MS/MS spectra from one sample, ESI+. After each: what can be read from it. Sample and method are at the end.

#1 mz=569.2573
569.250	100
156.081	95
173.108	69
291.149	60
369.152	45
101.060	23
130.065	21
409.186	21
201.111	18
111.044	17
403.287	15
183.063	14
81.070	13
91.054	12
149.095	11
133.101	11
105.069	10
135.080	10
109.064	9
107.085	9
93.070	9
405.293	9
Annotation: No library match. No formula scored well. Low-mass fragments fit 173.108 C11H13N2+, 156.081 C11H10N+, 130.065 C9H8N+, 111.044 C6H7O2+, 101.060 C5H9O2+, 93.070 C7H9+, 91.054 C7H7+, 81.070 C6H9+. Possible markers: 130.065 (indole methylene). RT 602 s.

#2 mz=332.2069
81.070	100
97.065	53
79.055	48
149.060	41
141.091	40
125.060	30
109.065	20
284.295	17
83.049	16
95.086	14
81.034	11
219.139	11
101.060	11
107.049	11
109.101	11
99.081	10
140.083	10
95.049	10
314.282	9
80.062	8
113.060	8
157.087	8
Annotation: Ion formula probably C16H30NO6+. RT 596 s.
Assigned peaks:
79.055: C6H7+
81.034: C5H5O+
81.070: C6H9+
83.049: C5H7O+
95.049: C6H7O+
95.086: C7H11+
97.065: C6H9O+
99.081: C6H11O+
101.060: C5H9O2+
107.049: C7H7O+
109.065: C7H9O+
109.101: C8H13+
113.060: C6H9O2+
125.060: C7H9O2+
141.091: C8H13O2+
149.060: C9H9O2+
157.087: C8H13O3+
219.139: C14H19O2+

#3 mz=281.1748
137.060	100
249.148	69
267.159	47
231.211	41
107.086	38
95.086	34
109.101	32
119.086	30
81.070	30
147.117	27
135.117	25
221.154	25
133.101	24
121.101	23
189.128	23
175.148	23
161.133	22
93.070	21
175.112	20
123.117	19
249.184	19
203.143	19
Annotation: Ion C16H25O4+, likely [M+H]+ of C16H24O4; structure open. RT 615 s.
Assigned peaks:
81.070: C6H9+
93.070: C7H9+
95.086: C7H11+
107.086: C8H11+
109.101: C8H13+
119.086: C9H11+
121.101: C9H13+
123.117: C9H15+
133.101: C10H13+
135.117: C10H15+
137.060: C8H9O2+
147.117: C11H15+
161.133: C12H17+
175.112: C12H15O+
175.148: C13H19+
189.128: C13H17O+
203.143: C14H19O+
221.154: C14H21O2+
249.148: C15H21O3+
267.159: C15H23O4+

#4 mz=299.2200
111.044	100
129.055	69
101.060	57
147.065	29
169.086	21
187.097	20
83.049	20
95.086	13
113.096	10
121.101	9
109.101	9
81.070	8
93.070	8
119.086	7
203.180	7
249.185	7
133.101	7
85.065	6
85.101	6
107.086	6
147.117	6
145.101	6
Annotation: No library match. No formula scored well. Low-mass fragments fit 147.065 C6H11O4+, 129.055 C6H9O3+, 121.101 C9H13+, 113.096 C7H13O+, 111.044 C6H7O2+, 109.101 C8H13+, 107.086 C8H11+, 101.060 C5H9O2+, 95.086 C7H11+, 93.070 C7H9+, 85.101 C6H13+, 85.065 C5H9O+, 83.049 C5H7O+, 81.070 C6H9+. RT 618 s.

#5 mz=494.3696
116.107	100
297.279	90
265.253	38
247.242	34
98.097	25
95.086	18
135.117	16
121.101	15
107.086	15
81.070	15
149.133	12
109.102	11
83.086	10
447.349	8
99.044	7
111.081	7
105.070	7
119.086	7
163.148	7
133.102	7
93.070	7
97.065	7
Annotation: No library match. Formula candidates: C25H52NO8+, score 0.79. Under C25H52NO8+: fragment formulas: 297.279 C19H37O2+, 265.253 C18H33O+, 247.242 C18H31+, 163.148 C12H19+, 149.133 C11H17+, 135.117 C10H15+, 133.102 C10H13+, 121.101 C9H13+, 119.086 C9H11+, 111.081 C7H11O+, 109.102 C8H13+, 107.086 C8H11+, 105.070 C8H9+, 99.044 C5H7O2+, 97.065 C6H9O+, 95.086 C7H11+, 93.070 C7H9+, 83.086 C6H11+, 81.070 C6H9+. RT 623 s.

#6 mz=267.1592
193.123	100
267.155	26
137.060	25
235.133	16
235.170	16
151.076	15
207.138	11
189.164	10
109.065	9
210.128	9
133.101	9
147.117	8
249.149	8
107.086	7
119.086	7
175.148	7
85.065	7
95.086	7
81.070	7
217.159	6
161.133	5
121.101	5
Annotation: The ion is C15H23O4+. This scan alone may not settle the call. RT 607 s.
Assigned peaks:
81.070: C6H9+
85.065: C5H9O+
95.086: C7H11+
107.086: C8H11+
109.065: C7H9O+
119.086: C9H11+
121.101: C9H13+
133.101: C10H13+
137.060: C8H9O2+
147.117: C11H15+
151.076: C9H11O2+
161.133: C12H17+
175.148: C13H19+
189.164: C14H21+
193.123: C12H17O2+
207.138: C13H19O2+
235.133: C14H19O3+
249.149: C15H21O3+

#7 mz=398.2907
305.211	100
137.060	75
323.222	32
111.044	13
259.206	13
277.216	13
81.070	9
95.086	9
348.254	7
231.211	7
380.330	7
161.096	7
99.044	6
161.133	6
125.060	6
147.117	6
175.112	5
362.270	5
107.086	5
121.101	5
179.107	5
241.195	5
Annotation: Ion formula probably C22H40NO5+. RT 613 s.
Assigned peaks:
81.070: C6H9+
95.086: C7H11+
99.044: C5H7O2+
107.086: C8H11+
111.044: C6H7O2+
121.101: C9H13+
125.060: C7H9O2+
137.060: C8H9O2+
147.117: C11H15+
161.096: C11H13O+
161.133: C12H17+
175.112: C12H15O+
179.107: C11H15O2+
231.211: C17H27+
277.216: C18H29O2+
305.211: C19H29O3+
323.222: C19H31O4+
348.254: C21H34NO3+
362.270: C22H36NO3+

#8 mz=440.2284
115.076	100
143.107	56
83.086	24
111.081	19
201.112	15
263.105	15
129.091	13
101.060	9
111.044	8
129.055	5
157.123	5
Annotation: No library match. Formula candidates: C22H34NO8+, score 0.83. If right, neutral C22H30O8, [M+NH4]+. Under C22H34NO8+: fragment formulas: 201.112 C10H17O4+, 157.123 C9H17O2+, 143.107 C8H15O2+, 129.091 C7H13O2+, 129.055 C6H9O3+, 115.076 C6H11O2+, 111.081 C7H11O+, 111.044 C6H7O2+, 101.060 C5H9O2+, 83.086 C6H11+. RT 607 s.

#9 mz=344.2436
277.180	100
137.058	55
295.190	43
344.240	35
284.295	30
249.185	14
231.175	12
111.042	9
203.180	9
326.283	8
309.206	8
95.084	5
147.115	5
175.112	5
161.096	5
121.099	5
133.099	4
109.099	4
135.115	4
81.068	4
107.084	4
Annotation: The ion is C18H34NO5+. This scan alone may not settle the call. RT 602 s.
Assigned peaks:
161.096: C11H13O+
175.112: C12H15O+
203.180: C15H23+
231.175: C16H23O+
249.185: C16H25O2+
277.180: C17H25O3+
295.190: C17H27O4+
309.206: C18H29O4+
344.240: C18H34NO5+ precursor

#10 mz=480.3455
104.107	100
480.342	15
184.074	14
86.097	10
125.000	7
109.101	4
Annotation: Probably LPC O-16:1, C24H50NO6P, as [M+H]+. RT 604 s.
Assigned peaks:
86.097: C5H12N+
104.107: C5H14NO+
109.101: C8H13+
125.000: C2H6O4P+
184.074: C5H15NO4P+
480.342: C24H51NO6P+ precursor

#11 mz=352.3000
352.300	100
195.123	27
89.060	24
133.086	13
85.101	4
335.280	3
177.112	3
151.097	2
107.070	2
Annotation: Ion formula probably C25H38N+. Possibly formed in the source. RT 620 s.

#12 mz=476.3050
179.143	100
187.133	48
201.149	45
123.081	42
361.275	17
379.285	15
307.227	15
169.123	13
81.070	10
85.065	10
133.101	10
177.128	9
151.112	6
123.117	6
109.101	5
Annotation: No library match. Formula candidates: C24H46NO6S+, score 0.88. Under C24H46NO6S+: fragment formulas: 379.285 C23H39O4+, 361.275 C23H37O3+, 307.227 C19H31O3+, 201.149 C11H21O3+, 187.133 C10H19O3+, 179.143 C12H19O+, 177.128 C12H17O+, 169.123 C10H17O2+, 151.112 C10H15O+, 133.101 C10H13+, 123.117 C9H15+, 123.081 C8H11O+, 109.101 C8H13+, 85.065 C5H9O+, 81.070 C6H9+. RT 625 s.

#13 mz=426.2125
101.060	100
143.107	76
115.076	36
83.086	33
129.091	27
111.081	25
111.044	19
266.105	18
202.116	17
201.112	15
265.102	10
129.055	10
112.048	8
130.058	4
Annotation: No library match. Formula candidates: C21H32NO8+, score 0.43. Low-mass fragments fit 143.107 C8H15O2+, 129.091 C7H13O2+, 129.055 C6H9O3+, 115.076 C6H11O2+, 111.081 C7H11O+, 111.044 C6H7O2+, 101.060 C5H9O2+, 83.086 C6H11+. RT 598 s.

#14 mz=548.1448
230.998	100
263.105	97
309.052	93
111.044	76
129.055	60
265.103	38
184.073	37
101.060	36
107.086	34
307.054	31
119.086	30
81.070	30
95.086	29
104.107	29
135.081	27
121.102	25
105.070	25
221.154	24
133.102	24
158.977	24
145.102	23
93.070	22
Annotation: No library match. No formula scored well. Low-mass fragments fit 145.102 C11H13+, 135.081 C9H11O+, 133.102 C10H13+, 129.055 C6H9O3+, 119.086 C9H11+, 111.044 C6H7O2+, 107.086 C8H11+, 105.070 C8H9+, 104.107 C5H14NO+, 101.060 C5H9O2+, 95.086 C7H11+, 93.070 C7H9+, 81.070 C6H9+. Possible markers: 104.107 (choline). RT 627 s.

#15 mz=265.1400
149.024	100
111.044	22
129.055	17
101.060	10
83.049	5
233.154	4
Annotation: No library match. No formula scored well. Low-mass fragments fit 129.055 C6H9O3+, 111.044 C6H7O2+, 101.060 C5H9O2+. RT 599 s.

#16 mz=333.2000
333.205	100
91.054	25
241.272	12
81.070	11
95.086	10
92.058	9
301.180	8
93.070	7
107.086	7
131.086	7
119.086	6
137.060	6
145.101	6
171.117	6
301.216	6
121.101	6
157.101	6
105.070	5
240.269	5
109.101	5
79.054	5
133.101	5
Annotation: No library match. No formula scored well. Low-mass fragments fit 171.117 C13H15+, 157.101 C12H13+, 145.101 C11H13+, 133.101 C10H13+, 131.086 C10H11+, 121.101 C9H13+, 119.086 C9H11+, 109.101 C8H13+, 107.086 C8H11+, 105.070 C8H9+, 95.086 C7H11+, 93.070 C7H9+, 91.054 C7H7+, 81.070 C6H9+, 79.054 C6H7+. Possible markers: 91.054 (benzyl or tropylium). RT 628 s.

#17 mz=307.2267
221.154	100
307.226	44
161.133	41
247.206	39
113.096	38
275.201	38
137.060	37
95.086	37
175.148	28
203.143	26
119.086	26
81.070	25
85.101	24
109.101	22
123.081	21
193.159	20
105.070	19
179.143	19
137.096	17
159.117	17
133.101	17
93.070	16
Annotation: Ion formula probably C19H31O3+. RT 592 s.
Assigned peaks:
81.070: C6H9+
85.101: C6H13+
93.070: C7H9+
95.086: C7H11+
105.070: C8H9+
109.101: C8H13+
113.096: C7H13O+
119.086: C9H11+
123.081: C8H11O+
133.101: C10H13+
137.060: C8H9O2+
137.096: C9H13O+
159.117: C12H15+
161.133: C12H17+
175.148: C13H19+
179.143: C12H19O+
193.159: C13H21O+
203.143: C14H19O+
221.154: C14H21O2+
247.206: C17H27O+
275.201: C18H27O2+
307.226: C19H31O3+ precursor

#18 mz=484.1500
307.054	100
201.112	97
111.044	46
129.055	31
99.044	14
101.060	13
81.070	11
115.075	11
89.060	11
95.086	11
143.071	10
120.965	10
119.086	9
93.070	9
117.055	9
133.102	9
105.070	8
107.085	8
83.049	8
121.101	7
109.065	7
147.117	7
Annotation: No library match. No formula scored well. Low-mass fragments fit 147.117 C11H15+, 143.071 C7H11O3+, 133.102 C10H13+, 129.055 C6H9O3+, 121.101 C9H13+, 119.086 C9H11+, 117.055 C5H9O3+, 115.075 C6H11O2+, 111.044 C6H7O2+, 109.065 C7H9O+, 107.085 C8H11+, 105.070 C8H9+, 101.060 C5H9O2+, 99.044 C5H7O2+, 95.086 C7H11+, 93.070 C7H9+, 89.060 C4H9O2+, 83.049 C5H7O+, 81.070 C6H9+. RT 605 s.

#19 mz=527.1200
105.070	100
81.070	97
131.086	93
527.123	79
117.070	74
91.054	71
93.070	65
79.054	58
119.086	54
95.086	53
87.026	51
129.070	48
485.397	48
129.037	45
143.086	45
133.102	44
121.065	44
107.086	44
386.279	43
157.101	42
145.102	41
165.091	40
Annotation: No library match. No formula scored well. Low-mass fragments fit 157.101 C12H13+, 145.102 C11H13+, 143.086 C11H11+, 133.102 C10H13+, 131.086 C10H11+, 129.070 C10H9+, 121.065 C8H9O+, 119.086 C9H11+, 117.070 C9H9+, 107.086 C8H11+, 105.070 C8H9+, 95.086 C7H11+, 93.070 C7H9+, 91.054 C7H7+, 81.070 C6H9+, 79.054 C6H7+. Possible markers: 91.054 (benzyl or tropylium). RT 595 s.

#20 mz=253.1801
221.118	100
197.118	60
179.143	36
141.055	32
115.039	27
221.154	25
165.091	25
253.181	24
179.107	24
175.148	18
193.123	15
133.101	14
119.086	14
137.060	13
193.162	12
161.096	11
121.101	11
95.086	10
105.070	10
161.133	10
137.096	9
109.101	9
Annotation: Ion C15H25O3+, likely [M+H]+ of C15H24O3; structure open. RT 597 s.
Assigned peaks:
95.086: C7H11+
105.070: C8H9+
109.101: C8H13+
115.039: C5H7O3+
119.086: C9H11+
121.101: C9H13+
133.101: C10H13+
137.060: C8H9O2+
137.096: C9H13O+
141.055: C7H9O3+
161.133: C12H17+
165.091: C10H13O2+
175.148: C13H19+
179.107: C11H15O2+
179.143: C12H19O+
193.123: C12H17O2+
197.118: C11H17O3+
221.154: C14H21O2+
253.181: C15H25O3+ precursor

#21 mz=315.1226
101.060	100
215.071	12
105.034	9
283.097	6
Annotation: Ion C18H19O5+, likely [M+H]+ of C18H18O5; structure open. Class: Benzene and substituted derivatives. RT 611 s.
Candidates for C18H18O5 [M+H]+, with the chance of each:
methyl 4-(4-benzoyl-3-hydroxyphenoxy)butanoate, COC(=O)CCCOc1ccc(C(=O)c2ccccc2)c(O)c1 (41%)
none of these (59%)
Assigned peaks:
101.060: C5H9O2+
105.034: C7H5O+
215.071: C13H11O3+
283.097: C17H15O4+

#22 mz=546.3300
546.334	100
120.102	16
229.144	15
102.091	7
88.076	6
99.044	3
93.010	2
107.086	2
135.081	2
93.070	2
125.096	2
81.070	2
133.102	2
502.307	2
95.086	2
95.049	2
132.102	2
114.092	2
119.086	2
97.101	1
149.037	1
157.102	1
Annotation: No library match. No formula scored well. Low-mass fragments fit 135.081 C9H11O+, 133.102 C10H13+, 132.102 C6H14NO2+, 125.096 C8H13O+, 120.102 C5H14NO2+, 119.086 C9H11+, 114.092 C6H12NO+, 107.086 C8H11+, 102.091 C5H12NO+, 99.044 C5H7O2+, 97.101 C7H13+, 95.086 C7H11+, 95.049 C6H7O+, 93.070 C7H9+, 88.076 C4H10NO+, 81.070 C6H9+. RT 619 s.

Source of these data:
Source given for the study: environmental samples
Acquired on: Q Exactive
This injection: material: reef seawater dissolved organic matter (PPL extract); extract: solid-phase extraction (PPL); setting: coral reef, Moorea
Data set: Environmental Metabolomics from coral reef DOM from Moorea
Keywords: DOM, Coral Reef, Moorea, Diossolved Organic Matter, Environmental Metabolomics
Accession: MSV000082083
